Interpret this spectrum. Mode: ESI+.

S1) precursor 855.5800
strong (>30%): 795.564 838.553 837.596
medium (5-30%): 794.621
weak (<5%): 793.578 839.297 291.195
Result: Losses from the precursor: NH3 to 838.553, C2H4O2 to 795.564. No confident formula. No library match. Elutes at 834 s.

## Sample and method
Organism or sample type: Homo sapiens
Acquired on: LTQ Orbitrap Velos
Preparation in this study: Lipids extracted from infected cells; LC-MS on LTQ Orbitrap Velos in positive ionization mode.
This injection: strain: 2B4; treatment: mock infection; dose: MOI 5; method: lipidomics, positive ionization, LTQ Orbitrap Velos; time: 60 h post-infection; material: cells
Data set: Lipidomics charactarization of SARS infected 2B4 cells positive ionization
